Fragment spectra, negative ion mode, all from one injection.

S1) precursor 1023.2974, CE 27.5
151.003 9
243.029 7 C13H7O5-
255.030 21
271.025 42
300.027 83 C15H8O7-•
301.035 33
505.099 100 C23H21O13-
506.101 10
Interpretation: Best ion formula, uncertain: C46H55O26-. (p = 0.51).

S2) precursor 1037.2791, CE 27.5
101.023 4
151.003 8
178.998 4
243.030 8 C13H7O5-
255.030 23
271.025 44
300.027 80 C15H8O7-•
301.035 29
401.181 6 C19H29O9-
443.192 41 C21H31O10-
505.099 100 C23H21O13-
506.102 8
Interpretation: C46H53O27-; most likely C46H54O27 as [M-H]-. No structure assigned. (p = 0.77).

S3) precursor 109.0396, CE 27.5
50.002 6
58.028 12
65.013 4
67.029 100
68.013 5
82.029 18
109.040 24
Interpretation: Precursor loses HCN to 82.029, C2H2O to 67.029. Formula: undetermined. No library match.

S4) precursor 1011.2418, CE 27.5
135.044 4
227.035 20 C13H7O4-
229.050 7 C13H9O4-
255.030 46
256.035 4
257.045 5 C14H9O5-
284.033 63 C15H8O6-•
285.040 66 C15H9O6-
286.043 4
489.104 100 C23H21O12-
490.108 10
Interpretation: Best ion formula, uncertain: C47H47O25-. (p = 0.68).

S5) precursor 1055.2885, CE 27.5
151.003 7
243.030 7 C13H7O5-
255.030 18
271.025 42
300.027 62 C15H8O7-•
301.035 22
609.146 100 C27H29O16-
610.148 8
Interpretation: Best ion formula, uncertain: C46H55O28-. (p = 0.79).

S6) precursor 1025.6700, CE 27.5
78.958 12
110.984 9
167.010 6
185.021 8
255.233 100 C16H31O2-
256.236 6
423.252 53 C20H40O7P-
424.256 4
Interpretation: Tentatively the lipid PI O-46:6 (C55H97O12P, [M+HCOO]-). (p = 0.51).

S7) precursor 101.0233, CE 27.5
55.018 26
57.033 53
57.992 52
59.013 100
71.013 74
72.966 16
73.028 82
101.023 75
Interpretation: Precursor loses CO to 73.028, CH2O to 71.013, C2H2O to 59.013, CO2 to 57.033. Formula: undetermined. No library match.

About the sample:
Source given for the study: Morus alba
Instrument: Q Exactive
Study: Reference metabolome of Morus alba, several tissues, redundant spectra removed
